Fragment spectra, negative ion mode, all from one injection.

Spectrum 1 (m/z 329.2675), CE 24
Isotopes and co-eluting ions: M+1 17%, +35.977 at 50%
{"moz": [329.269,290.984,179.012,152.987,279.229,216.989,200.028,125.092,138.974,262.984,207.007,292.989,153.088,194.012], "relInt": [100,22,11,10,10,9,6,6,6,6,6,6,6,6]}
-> Ion formula probably C19H37O4-. Retention time: 491 s.

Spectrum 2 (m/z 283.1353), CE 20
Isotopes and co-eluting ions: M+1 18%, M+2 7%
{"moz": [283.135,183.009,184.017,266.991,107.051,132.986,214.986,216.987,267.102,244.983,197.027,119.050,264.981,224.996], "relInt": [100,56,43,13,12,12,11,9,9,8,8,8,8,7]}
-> Ion formula probably C15H23O3S-. Retention time: 470 s.

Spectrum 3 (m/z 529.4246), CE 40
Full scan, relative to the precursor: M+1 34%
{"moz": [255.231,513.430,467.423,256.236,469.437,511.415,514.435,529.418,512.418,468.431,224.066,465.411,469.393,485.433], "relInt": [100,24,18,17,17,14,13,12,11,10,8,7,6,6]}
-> Neutral losses: H2O to 511.415. Ranked ion formulas (unconfirmed): C34H57O4- (score 0.75, explains 48%). The first would be C34H58O4 as [M-H]-. If C34H57O4-: fragment formulas: 485.433 C33H57O2-, 467.423 C33H55O-, 255.231 C16H31O2-. Retention time: 632 s.

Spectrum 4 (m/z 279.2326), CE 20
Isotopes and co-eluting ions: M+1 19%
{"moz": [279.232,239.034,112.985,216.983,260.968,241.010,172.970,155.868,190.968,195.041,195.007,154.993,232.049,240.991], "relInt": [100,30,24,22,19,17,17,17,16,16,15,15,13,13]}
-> Ion formula probably C18H31O2-. This scan alone may not settle the call. Some main peaks are unassigned, so the spectrum may be mixed. Retention time: 562 s.

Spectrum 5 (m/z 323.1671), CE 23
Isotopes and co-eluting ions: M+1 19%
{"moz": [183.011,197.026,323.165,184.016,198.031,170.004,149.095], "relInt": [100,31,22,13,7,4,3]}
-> Ion C18H27O3S-, likely [M-H]- of C18H28O3S; structure open. (p = 0.81). Retention time: 503 s.
Annotated peaks: 183.011 C8H7O3S-; 197.026 C9H9O3S-; 323.165 C18H27O3S- precursor
Structure candidates for C18H28O3S [M-H]-, most likely first: 4-[(E)-dodec-6-enyl]benzenesulfonic acid, CCCCCC=CCCCCCc1ccc(S(=O)(=O)O)cc1, p=0.11; not listed, p=0.89

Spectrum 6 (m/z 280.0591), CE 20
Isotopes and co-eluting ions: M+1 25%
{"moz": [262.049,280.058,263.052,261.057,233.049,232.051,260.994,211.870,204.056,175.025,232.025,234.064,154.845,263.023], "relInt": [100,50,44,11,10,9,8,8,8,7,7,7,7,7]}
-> Ion formula probably C16H10NO4-. (p = 0.53). Retention time: 336 s.

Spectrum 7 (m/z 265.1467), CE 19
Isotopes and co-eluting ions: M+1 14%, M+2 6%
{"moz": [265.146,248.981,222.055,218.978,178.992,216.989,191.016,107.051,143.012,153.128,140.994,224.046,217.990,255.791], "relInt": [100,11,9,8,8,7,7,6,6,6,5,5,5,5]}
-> No annotation. Retention time: 532 s.

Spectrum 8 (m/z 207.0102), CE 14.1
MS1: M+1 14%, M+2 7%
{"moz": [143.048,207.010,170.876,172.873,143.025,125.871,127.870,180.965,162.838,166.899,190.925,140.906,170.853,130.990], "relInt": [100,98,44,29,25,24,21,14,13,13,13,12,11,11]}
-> Ion C10H7O3S-, likely [M-H]- of C10H8O3S; structure open. Some main peaks are unassigned, so the spectrum may be mixed. Retention time: 96 s.

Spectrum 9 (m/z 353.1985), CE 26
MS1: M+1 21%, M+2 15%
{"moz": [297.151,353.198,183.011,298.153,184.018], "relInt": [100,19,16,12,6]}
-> Ranked ion formulas (unconfirmed): C16H33O6S- (score 0.12, explains 59%). Retention time: 481 s.

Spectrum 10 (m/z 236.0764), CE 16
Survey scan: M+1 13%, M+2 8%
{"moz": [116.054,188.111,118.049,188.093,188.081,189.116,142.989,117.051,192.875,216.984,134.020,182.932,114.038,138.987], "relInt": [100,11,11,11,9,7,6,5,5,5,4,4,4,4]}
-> Ranked ion formulas (unconfirmed): C9H18NO2S2- (score 0.15, explains 32%). Retention time: 286 s.

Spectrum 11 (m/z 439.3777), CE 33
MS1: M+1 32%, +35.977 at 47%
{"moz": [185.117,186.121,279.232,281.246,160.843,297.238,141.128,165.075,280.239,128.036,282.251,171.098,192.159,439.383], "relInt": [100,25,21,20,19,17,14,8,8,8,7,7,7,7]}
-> Ranked ion formulas (unconfirmed): C27H51O4- (score 0.25, explains 34%). Retention time: 589 s.

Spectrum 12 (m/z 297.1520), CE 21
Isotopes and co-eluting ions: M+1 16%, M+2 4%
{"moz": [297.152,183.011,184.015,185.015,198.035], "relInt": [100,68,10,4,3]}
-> Ion C16H25O3S-, likely [M-H]- of C16H26O3S; structure open. Likely class: Benzene and substituted derivatives. This scan alone may not settle the call. (p = 0.93). Retention time: 476 s.
Annotated peaks: 183.011 C8H7O3S-; 297.152 C16H25O3S- precursor

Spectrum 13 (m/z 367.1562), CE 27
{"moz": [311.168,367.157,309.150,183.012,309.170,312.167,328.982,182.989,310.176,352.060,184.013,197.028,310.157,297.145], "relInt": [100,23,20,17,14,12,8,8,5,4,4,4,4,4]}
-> Ion formula probably C19H27O5S-. (p = 0.69). Retention time: 474 s.
Annotated peaks: 309.150 C17H25O3S- (loss of C2H2O2); 311.168 C17H27O3S- (loss of C2O2); 367.157 C19H27O5S- precursor
Structure candidates for C19H28O5S [M-H]-, most likely first: dehydroepiandrosterone sulfate, CC12CCC3C(CC=C4CC(OS(=O)(=O)O)CCC43C)C1CCC2=O, p=0.10; 2-[2-(carboxymethoxy)phenyl]sulfanylundecanoic acid, CCCCCCCCCC(Sc1ccccc1OCC(=O)O)C(=O)O, p=0.06; 11-[2-(carboxymethoxy)phenyl]sulfanylundecanoic acid, O=C(O)CCCCCCCCCCSc1ccccc1OCC(=O)O, p=0.04; not listed, p=0.80

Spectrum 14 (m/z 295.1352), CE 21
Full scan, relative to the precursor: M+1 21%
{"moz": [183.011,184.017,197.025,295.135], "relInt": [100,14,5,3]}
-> Ion C16H23O3S-, likely [M-H]- of C16H24O3S; structure open. Likely class: Benzene and substituted derivatives. (p = 0.87). Retention time: 464 s.
Annotated peaks: 183.011 C8H7O3S-; 197.025 C9H9O3S- (loss of C7H14); 295.135 C16H23O3S- precursor

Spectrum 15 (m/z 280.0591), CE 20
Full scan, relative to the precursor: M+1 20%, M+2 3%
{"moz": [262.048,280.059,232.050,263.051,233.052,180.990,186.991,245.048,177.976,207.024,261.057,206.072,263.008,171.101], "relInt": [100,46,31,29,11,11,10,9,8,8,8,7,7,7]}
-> Neutral losses: H2O to 262.048. Ranked ion formulas (unconfirmed): C8H14N3O6S- (score 0.21, explains 39%). Retention time: 313 s.

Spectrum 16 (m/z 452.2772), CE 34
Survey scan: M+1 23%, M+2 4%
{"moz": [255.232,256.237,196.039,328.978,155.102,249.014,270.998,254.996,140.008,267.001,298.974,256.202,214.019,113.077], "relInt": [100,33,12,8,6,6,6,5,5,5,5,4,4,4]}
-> A weak lead: LPE 16:0, C21H44NO7P, [M-H]-. (p = 0.58). Retention time: 547 s.
Annotated peaks: 255.232 C16H31O2-

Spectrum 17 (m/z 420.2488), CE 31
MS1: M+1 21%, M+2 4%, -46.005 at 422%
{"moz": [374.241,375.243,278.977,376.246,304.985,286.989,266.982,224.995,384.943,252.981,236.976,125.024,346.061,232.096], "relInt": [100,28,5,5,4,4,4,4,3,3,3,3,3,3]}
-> Ion formula probably C22H34N3O5-. This scan alone may not settle the call. (p = 0.80). Retention time: 358 s.
Annotated peaks: 374.241 C21H32N3O3- (loss of CH2O2)

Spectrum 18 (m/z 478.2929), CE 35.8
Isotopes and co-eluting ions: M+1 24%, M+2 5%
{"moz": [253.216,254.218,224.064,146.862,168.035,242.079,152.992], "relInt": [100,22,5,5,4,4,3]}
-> Ion C23H45NO7P-, likely [M-H]- of C23H46NO7P; structure open. Likely class: Glycerophospholipids. This scan alone may not settle the call. (p = 0.74). Retention time: 490 s.
Annotated peaks: 253.216 C16H29O2-
Structure candidates for C23H46NO7P [M-H]-, most likely first: CCCCCCC=CCCCCCCCC(=O)OCC(O)COP(=O)(O)OCCN(C)C (in silico), p=0.10; not listed, p=0.90

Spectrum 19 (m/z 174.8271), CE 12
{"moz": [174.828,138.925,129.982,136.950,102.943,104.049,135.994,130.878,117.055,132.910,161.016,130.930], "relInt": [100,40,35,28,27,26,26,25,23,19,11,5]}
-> No annotation. Retention time: 76 s.

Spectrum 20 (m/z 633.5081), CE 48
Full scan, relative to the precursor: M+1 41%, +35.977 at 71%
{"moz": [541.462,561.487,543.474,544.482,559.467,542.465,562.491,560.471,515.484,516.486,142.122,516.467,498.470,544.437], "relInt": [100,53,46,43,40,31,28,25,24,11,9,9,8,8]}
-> Ion formula probably C39H69O6-. (p = 0.60). Retention time: 637 s.
Annotated peaks: 543.474 C36H63O3- (loss of C3H6O3); 544.482 C36H64O3-•; 559.467 C36H63O4- (loss of C3H6O2); 561.487 C36H65O4- (loss of C3H4O2); 562.491 C36H66O4-•

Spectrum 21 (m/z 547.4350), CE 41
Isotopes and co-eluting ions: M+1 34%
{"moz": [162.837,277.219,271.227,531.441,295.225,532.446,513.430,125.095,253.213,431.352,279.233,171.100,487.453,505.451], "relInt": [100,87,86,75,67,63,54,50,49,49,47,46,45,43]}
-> No confident match or formula. Retention time: 622 s.

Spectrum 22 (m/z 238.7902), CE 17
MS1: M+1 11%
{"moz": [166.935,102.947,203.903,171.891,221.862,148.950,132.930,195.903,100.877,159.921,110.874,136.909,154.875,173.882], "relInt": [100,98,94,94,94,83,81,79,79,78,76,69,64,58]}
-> No annotation. Retention time: 67 s.

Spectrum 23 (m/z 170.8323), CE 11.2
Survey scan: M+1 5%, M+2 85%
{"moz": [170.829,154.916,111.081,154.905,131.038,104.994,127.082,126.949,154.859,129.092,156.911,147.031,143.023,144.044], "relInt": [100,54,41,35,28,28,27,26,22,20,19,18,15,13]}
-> Not annotated. Retention time: 96 s.

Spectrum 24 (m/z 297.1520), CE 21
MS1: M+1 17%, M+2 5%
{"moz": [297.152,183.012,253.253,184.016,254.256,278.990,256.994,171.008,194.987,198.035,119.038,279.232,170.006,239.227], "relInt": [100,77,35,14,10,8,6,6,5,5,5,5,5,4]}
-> Ion formula probably C16H25O3S-. (p = 0.63). Retention time: 579 s.
Annotated peaks: 183.012 C8H7O3S-; 297.152 C16H25O3S- precursor
Structure candidates for C16H26O3S [M-H]-, most likely first: 4-decylbenzenesulfonic acid, CCCCCCCCCCc1ccc(S(=O)(=O)O)cc1, p=0.20; not listed, p=0.80

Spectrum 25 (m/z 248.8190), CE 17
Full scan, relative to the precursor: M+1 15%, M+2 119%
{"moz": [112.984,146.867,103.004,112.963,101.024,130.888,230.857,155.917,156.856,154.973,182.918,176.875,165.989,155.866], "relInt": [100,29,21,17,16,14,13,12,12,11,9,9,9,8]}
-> Unassigned. Retention time: 67 s.

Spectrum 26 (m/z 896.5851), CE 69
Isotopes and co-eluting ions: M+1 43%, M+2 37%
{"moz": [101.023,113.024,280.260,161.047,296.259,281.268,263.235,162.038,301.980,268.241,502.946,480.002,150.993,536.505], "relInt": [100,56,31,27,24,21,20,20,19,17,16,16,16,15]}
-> No annotation. Retention time: 631 s.

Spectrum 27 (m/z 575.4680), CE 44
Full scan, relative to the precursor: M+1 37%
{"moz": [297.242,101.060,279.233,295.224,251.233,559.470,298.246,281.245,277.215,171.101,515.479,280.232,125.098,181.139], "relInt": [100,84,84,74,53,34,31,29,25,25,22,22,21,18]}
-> No annotation. Retention time: 641 s.

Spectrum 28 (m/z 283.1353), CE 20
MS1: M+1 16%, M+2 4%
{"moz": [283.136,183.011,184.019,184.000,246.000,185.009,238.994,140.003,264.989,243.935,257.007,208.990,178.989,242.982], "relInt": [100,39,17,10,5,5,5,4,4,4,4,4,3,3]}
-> Ion formula probably C15H23O3S-. (p = 0.82). Retention time: 450 s.
Annotated peaks: 183.011 C8H7O3S-; 184.019 C8H8O3S-•; 283.136 C15H23O3S- precursor

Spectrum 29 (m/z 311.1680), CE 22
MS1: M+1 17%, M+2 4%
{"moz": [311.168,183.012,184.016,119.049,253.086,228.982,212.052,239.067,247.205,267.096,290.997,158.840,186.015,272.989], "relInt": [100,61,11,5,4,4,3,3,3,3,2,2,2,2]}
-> Composition C17H27O3S-; not identified further. This scan alone may not settle the call. Retention time: 603 s.

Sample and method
Source: Homo sapiens
Acquired on: Agilent 6550 QTOF
Study design: Case-control metabolomics of follicular fluid from women undergoing IVF, comparing women with unexplained infertility to controls whose male partners had abnormal semen parameters. Samples were analysed by HILIC and reversed-phase LC-MS/MS in positive and negative modes.
Sample: method: RPLC negative mode; material: follicular fluid; clinical group: unexplained infertility; sample source: Follicular fluid; fertility status: UI
Dataset: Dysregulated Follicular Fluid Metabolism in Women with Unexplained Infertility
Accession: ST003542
